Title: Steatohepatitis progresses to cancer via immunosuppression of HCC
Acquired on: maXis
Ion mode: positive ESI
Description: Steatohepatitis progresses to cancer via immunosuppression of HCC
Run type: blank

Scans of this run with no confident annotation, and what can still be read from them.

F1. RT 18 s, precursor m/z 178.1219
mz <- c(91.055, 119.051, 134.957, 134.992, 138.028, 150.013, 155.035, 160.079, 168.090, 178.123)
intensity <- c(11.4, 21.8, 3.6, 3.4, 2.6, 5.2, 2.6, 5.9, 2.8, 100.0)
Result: Best ion formula, uncertain: C11H16NO+.
Peaks:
  m/z 91.055 C7H7+
  m/z 119.051 C8H7O+
  m/z 178.123 C11H16NO+ (precursor)

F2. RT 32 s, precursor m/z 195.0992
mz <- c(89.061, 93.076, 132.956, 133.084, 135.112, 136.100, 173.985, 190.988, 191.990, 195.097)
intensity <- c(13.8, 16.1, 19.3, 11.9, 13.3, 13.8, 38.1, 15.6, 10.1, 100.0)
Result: By mass alone: 89.061 C4H9O2+. Possible markers: 89.061 (polyethylene glycol unit).

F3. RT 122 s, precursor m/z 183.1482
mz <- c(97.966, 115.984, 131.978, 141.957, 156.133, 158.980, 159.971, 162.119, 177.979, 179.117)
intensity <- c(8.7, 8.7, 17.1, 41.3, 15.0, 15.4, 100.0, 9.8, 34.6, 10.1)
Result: Reads as inorganic or metal-containing ion.

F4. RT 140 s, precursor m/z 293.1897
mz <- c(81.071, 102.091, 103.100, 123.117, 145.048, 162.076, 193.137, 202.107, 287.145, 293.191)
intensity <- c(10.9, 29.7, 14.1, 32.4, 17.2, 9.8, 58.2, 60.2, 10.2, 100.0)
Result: By mass alone: 123.117 C9H15+, 81.071 C6H9+.

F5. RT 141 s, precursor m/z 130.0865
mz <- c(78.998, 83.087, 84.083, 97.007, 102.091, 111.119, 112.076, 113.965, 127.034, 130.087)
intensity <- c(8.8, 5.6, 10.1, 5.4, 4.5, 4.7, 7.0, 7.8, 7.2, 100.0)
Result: The ion is C6H12NO2+.

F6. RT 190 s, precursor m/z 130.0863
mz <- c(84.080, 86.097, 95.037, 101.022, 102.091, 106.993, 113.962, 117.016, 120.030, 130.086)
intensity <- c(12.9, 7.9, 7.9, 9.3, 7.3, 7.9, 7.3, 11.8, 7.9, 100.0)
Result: Likely formula C6H11NO2 ([M+H]+, ion C6H12NO2+).

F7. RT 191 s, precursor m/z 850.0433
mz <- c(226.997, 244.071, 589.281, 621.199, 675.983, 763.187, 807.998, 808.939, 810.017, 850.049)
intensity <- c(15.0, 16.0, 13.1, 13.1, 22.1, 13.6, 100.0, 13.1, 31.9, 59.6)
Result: Neutral losses: C3H6 to 807.998.

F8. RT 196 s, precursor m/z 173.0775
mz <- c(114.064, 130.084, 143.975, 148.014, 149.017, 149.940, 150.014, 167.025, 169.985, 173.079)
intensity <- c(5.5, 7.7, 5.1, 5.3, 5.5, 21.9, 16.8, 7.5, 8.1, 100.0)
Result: By mass alone: 114.064 C4H8N3O+.

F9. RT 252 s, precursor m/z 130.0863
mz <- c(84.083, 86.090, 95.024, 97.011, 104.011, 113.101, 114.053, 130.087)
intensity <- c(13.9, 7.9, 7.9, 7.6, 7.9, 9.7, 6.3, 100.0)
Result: The ion is C6H12NO2+.

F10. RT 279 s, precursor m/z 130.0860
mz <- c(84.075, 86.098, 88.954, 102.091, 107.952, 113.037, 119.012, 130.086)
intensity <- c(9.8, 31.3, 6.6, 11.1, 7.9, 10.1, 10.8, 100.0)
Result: Best ion formula, uncertain: C6H12NO2+.

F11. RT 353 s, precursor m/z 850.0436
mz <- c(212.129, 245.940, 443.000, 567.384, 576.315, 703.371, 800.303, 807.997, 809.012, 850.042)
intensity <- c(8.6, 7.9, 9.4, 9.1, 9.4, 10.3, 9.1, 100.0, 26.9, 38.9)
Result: Neutral losses: C3H6 to 807.997.

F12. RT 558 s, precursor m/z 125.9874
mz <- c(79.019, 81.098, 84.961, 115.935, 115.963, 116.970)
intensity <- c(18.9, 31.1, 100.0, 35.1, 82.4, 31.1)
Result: Reads as inorganic or metal-containing ion.

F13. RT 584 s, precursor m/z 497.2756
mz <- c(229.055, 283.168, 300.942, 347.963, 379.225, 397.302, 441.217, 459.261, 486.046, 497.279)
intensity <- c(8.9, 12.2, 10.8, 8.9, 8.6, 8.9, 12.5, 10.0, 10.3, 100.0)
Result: The ion is C28H43NaO4P+. This ion alone may not settle the call.

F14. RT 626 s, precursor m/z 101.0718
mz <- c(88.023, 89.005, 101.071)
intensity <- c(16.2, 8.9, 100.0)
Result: Best ion formula, uncertain: C4H9N2O+. This scan alone may not settle the call.

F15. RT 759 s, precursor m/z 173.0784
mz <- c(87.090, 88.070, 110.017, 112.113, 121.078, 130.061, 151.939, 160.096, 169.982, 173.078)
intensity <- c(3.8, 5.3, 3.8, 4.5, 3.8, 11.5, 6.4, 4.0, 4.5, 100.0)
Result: Unknown.

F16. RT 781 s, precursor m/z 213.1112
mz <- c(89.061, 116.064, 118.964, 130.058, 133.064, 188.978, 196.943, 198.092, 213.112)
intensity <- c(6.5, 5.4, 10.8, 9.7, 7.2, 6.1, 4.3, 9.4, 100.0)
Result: Best ion formula, uncertain: C9H18NaO4+. This scan alone may not settle the call.

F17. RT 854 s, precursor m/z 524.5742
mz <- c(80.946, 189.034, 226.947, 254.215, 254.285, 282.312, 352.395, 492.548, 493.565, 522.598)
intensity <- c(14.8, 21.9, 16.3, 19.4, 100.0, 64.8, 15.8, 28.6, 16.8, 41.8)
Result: Best ion formula, uncertain: C35H74NO+. This scan alone may not settle the call.

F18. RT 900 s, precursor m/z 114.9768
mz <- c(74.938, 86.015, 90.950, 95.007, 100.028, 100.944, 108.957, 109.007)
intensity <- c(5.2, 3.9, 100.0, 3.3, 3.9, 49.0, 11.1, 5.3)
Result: Reads as inorganic or metal-containing ion.
